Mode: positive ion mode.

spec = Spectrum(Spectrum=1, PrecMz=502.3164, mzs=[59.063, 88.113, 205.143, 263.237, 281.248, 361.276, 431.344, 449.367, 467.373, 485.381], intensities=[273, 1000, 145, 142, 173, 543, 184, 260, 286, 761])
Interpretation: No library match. No confident formula. Small ions: 88.113 C5H14N+. Eluted at 1.2 min.

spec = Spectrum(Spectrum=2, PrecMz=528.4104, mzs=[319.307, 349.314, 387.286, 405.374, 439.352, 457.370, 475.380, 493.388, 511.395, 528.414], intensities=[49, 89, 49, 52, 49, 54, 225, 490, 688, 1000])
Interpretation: Ion formula probably C26H58NO9+. A better scan would help confirm this. Eluted at 1.2 min.

spec = Spectrum(Spectrum=3, PrecMz=352.3045, mzs=[74.097, 89.061, 133.081, 133.089, 151.095, 177.111, 185.188, 195.122, 335.280, 352.303], intensities=[144, 74, 27, 49, 19, 23, 23, 165, 1000, 281], annotation=["", "", "", "", "", "", "", "C8H19O5+", "C18H39O5+ (loss of NH3)", "C18H42NO5+ precursor"])
Interpretation: Ion formula probably C18H42NO5+. The call may need more than this one scan. (p = 0.52). Eluted at 1.2 min.
Structure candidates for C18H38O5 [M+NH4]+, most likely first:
2-[2-[2-(2-decoxyethoxy)ethoxy]ethoxy]ethanol, CCCCCCCCCCOCCOCCOCCOCCO: 0.14
2-[2-[2-(2-decan-2-yloxyethoxy)ethoxy]ethoxy]ethanol, CCCCCCCCC(C)OCCOCCOCCOCCO: 0.08
something else: 0.78

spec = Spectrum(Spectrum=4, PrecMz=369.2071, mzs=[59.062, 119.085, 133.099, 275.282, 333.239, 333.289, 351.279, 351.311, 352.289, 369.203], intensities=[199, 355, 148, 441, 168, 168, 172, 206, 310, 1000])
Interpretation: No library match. No confident formula. Small ions: 119.085 C9H11+. Eluted at 1.2 min.

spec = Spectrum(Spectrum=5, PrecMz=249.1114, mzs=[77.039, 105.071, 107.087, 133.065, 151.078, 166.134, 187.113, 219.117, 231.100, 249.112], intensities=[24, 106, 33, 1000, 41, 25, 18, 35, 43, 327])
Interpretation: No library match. Formula candidates: C14H17O4+, score 0.90. If right, neutral C14H16O4, [M+H]+. If C14H17O4+: fragments: 231.100 C14H15O3+, 133.065 C9H9O+. Eluted at 1.2 min.

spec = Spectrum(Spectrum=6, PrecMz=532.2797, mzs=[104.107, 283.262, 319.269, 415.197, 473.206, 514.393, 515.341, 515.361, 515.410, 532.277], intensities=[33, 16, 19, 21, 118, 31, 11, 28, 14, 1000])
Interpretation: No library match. No confident formula. Precursor loses C3H9N to 473.206. Small ions: 104.107 C5H14NO+. Eluted at 1.2 min.

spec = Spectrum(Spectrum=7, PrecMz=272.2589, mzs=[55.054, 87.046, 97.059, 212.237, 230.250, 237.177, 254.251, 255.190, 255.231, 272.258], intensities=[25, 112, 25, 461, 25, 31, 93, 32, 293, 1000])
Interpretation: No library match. Formula candidates: C16H34NO2+, score 0.91. If right, neutral C16H33NO2, [M+H]+. If C16H34NO2+: fragment formulas: 255.231 C16H31O2+, 212.237 C14H30N+, 55.054 C4H7+. Precursor loses NH3 to 255.231, C2H4O2 to 212.237. Eluted at 1.3 min.

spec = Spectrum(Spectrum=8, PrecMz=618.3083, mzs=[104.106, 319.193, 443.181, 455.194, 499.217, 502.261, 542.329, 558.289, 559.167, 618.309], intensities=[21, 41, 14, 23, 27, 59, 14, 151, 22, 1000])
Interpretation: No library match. No confident formula. Precursor loses C2H4O2 to 558.289. Small ions: 104.106 C5H14NO+. Eluted at 1.3 min.

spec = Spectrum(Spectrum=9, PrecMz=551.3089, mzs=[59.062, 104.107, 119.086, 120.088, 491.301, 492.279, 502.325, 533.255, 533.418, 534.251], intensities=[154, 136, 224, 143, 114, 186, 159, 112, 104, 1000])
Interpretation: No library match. No confident formula. Small ions: 119.086 C9H11+, 104.107 C5H14NO+. Eluted at 1.3 min.

spec = Spectrum(Spectrum=10, PrecMz=586.4508, mzs=[89.060, 133.085, 177.113, 299.141, 300.133, 415.252, 527.237, 569.415, 569.441, 586.450], intensities=[28, 52, 34, 20, 20, 165, 19, 43, 35, 1000], annotation=["C4H9O2+", "C6H13O3+", "", "", "", "C18H39O10+", "", "", "", "C29H64NO10+ precursor"])
Interpretation: Ion formula probably C29H64NO10+. (p = 0.65). Eluted at 1.3 min.
Structure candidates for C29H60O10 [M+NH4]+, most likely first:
CCCCCCCCCCCOCCOCCOCCOCCOCCOCCOCCOCCOCCO: 0.50
something else: 0.50

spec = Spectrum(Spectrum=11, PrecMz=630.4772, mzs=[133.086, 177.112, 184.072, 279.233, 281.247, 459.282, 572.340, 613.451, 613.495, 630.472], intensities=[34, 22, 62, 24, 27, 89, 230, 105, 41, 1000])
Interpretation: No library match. No confident formula. Precursor loses NH3 to 613.451. Small ions: 133.086 C6H13O3+. Eluted at 1.3 min.

spec = Spectrum(Spectrum=12, PrecMz=592.3394, mzs=[104.109, 314.274, 409.280, 459.260, 518.325, 533.263, 534.285, 557.449, 575.420, 592.334], intensities=[30, 20, 20, 25, 42, 272, 36, 35, 21, 1000], annotation=["", "", "", "", "C26H49NO7P+ (loss of C4H3Na)", "C27H43NaO7P+ (loss of C3H9N)", "", "", "", "C30H52NNaO7P+ precursor"])
Interpretation: A weak lead: LPC 22:5, C30H52NO7P, [M+Na]+. (p = 0.59). Eluted at 1.5 min.

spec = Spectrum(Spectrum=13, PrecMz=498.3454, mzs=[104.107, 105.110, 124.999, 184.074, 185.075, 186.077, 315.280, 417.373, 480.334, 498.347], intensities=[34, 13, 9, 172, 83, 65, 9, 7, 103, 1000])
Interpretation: Ion formula probably C24H51NO7P+. What was isolated is the M+2 isotope of that ion. Eluted at 1.5 min.

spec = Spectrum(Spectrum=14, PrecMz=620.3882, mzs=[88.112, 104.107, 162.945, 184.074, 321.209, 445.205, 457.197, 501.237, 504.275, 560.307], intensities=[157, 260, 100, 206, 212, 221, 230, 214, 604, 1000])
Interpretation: Ion formula probably C31H59NO9P+. Eluted at 1.8 min.

spec = Spectrum(Spectrum=15, PrecMz=522.3875, mzs=[86.097, 104.107, 125.000, 166.062, 184.073, 258.110, 339.290, 445.272, 504.346, 520.694], intensities=[47, 274, 71, 27, 1000, 49, 100, 43, 731, 65], annotation=["C5H12N+", "C5H14NO+", "C2H6O4P+", "", "C5H15NO4P+", "C8H21NO6P+", "C21H39O3+", "", "", ""])
Interpretation: A weak lead: LPC O-19:1, C27H56NO6P, [M+H]+. (p = 0.72). Eluted at 1.8 min.

spec = Spectrum(Spectrum=16, PrecMz=205.0857, mzs=[65.037, 93.031, 115.056, 121.029, 124.083, 145.065, 149.023, 169.968, 186.992, 188.088], intensities=[31, 16, 26, 88, 32, 20, 1000, 19, 22, 39], annotation=["", "", "", "C7H5O2+ (loss of C5H8O)", "", "", "C8H5O3+ (loss of C4H8)", "", "", ""])
Interpretation: [M+H-H2O]+ of C12H14O4; probably Monobutyl phthalate, CCCCOC(=O)c1ccccc1C(=O)O or a near isomer. Class: Benzene and substituted derivatives. (p = 0.81). Eluted at 1.9 min.
Structure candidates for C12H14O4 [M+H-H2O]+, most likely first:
Monobutyl phthalate, CCCCOC(=O)c1ccccc1C(=O)O: 0.38
something else: 0.62

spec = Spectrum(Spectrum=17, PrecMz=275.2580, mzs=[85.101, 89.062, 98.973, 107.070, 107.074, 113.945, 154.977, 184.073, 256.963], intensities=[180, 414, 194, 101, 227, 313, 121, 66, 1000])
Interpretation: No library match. No confident formula. Small ions: 107.070 C4H11O3+, 85.101 C6H13+. Eluted at 1.9 min.

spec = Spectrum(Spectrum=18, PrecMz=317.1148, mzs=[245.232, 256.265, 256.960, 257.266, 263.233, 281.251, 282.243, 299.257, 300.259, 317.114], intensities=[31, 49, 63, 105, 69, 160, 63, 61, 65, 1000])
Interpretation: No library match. No confident formula. Eluted at 1.9 min.

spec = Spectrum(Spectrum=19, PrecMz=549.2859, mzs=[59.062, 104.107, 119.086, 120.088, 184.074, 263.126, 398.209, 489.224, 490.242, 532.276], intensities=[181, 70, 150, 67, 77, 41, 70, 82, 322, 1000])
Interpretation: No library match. No confident formula. Small ions: 119.086 C9H11+, 104.107 C5H14NO+. Eluted at 2.0 min.

spec = Spectrum(Spectrum=20, PrecMz=579.2955, mzs=[59.063, 88.114, 301.077, 301.141, 465.173, 561.465, 561.486, 561.511, 577.562, 579.295], intensities=[38, 17, 12, 1000, 25, 17, 38, 19, 13, 675], annotation=["", "", "", "C16H22NaO4+", "", "", "", "", "", "C32H44NaO8+ precursor"])
Interpretation: Ion formula probably C32H44NaO8+. A better scan would help confirm this. (p = 0.74). Eluted at 2.0 min.

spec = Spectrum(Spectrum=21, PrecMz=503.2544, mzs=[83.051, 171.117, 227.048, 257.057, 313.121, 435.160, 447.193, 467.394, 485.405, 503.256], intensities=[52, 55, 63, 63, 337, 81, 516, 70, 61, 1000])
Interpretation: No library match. No confident formula. Precursor loses C4H8 to 447.193. Small ions: 171.117 C13H15+. Eluted at 2.0 min.

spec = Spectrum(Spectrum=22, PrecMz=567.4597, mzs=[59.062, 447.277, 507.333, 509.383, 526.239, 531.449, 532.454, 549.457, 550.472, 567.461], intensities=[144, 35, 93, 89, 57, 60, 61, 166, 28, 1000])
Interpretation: Ion formula probably C29H63N2O8+. Another ion of the same compound would help confirm this. Eluted at 2.0 min.

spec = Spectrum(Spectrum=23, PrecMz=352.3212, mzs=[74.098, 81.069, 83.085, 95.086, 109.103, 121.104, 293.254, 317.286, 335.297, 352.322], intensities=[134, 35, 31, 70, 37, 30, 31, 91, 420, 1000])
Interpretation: Composition C22H42NO2+; not identified further. A better scan would help confirm this. Eluted at 2.1 min.

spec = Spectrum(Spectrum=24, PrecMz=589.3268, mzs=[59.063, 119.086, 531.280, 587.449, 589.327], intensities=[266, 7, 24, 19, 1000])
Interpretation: Ion formula probably C35H45N2O6+. Another ion of the same compound would help confirm this. Eluted at 2.2 min.

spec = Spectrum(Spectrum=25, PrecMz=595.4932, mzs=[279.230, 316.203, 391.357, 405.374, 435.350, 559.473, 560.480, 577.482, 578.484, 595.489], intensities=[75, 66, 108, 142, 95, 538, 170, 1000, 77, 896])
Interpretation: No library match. Formula candidates: C37H63N4O2+, score 0.22. Precursor loses H2O to 577.482, 2 H2O to 559.473. Eluted at 2.2 min.

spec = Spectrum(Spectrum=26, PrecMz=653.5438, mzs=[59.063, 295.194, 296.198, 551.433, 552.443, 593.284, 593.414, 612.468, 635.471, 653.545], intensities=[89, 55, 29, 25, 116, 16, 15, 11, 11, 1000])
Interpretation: Ion formula probably C38H73N2O6+. Another ion of the same compound would help confirm this. Eluted at 2.2 min.

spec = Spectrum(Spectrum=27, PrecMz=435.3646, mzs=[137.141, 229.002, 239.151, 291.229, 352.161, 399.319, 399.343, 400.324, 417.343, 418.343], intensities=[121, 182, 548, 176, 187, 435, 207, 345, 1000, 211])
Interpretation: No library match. No confident formula. Precursor loses 2 H2O to 399.343. Eluted at 2.5 min.

spec = Spectrum(Spectrum=28, PrecMz=320.3172, mzs=[57.076, 71.087, 85.101, 89.061, 107.070, 267.161, 285.129, 303.179, 303.290, 320.318], intensities=[25, 19, 17, 234, 1000, 12, 12, 19, 856, 382], annotation=["", "", "", "", "C4H11O3+", "", "", "", "C18H39O3+ (loss of NH3)", "C18H42NO3+ precursor"])
Interpretation: Tentatively 2-(2-tetradecoxyethoxy)ethanol, CCCCCCCCCCCCCCOCCOCCO or a related isomer (C18H38O3, [M+NH4]+). (p = 0.62). Eluted at 2.8 min.
Structure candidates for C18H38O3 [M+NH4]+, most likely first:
2-(2-tetradecoxyethoxy)ethanol, CCCCCCCCCCCCCCOCCOCCO: 0.62
something else: 0.38

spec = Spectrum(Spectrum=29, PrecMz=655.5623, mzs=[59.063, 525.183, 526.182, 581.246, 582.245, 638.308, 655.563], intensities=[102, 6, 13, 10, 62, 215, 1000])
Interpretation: Ion formula probably C38H75N2O6+. Another ion of the same compound would help confirm this. Eluted at 2.9 min.

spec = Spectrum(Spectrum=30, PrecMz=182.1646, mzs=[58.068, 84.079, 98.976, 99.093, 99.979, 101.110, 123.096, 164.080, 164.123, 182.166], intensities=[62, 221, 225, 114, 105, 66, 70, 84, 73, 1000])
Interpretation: Ion formula probably C10H20N3+. The call may need more than this one scan. Eluted at 2.9 min.

spec = Spectrum(Spectrum=31, PrecMz=385.3810, mzs=[59.064, 324.327, 350.312, 367.323, 368.389, 385.377], intensities=[37, 1000, 11, 47, 23, 594], annotation=["", "C21H42NO+ (loss of C2H7NO)", "", "", "", "C23H49N2O2+ precursor"])
Interpretation: Ion formula probably C23H49N2O2+. (p = 0.69). Eluted at 2.9 min.

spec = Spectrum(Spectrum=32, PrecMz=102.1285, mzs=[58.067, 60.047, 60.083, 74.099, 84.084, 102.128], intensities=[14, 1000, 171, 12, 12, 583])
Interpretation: Ion formula probably C6H16N+. Eluted at 3.0 min.

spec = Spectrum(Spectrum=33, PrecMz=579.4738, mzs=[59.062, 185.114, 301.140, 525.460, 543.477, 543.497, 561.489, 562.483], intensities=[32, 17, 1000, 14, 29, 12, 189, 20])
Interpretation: Ion formula probably C34H63N2O5+. Another ion of the same compound would help confirm this. Some main peaks are unassigned, so the spectrum may be mixed. Eluted at 3.0 min.

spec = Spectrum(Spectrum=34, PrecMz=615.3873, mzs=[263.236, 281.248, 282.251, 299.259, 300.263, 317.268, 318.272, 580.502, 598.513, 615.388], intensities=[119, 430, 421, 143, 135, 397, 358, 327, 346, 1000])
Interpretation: Composition C34H56NaO8+; not identified further. Another ion of the same compound would help confirm this. Eluted at 3.0 min.

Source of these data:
Organism: Homo sapiens
Clinical group: pre-diabetic
Method: reversed-phase LC-MS positive mode QTOF
Neuropathy: present
Material: plasma
Data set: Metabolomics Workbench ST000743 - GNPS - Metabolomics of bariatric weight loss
Keywords: Metabolomics Workbench, ST000743, MS analysis
Accession: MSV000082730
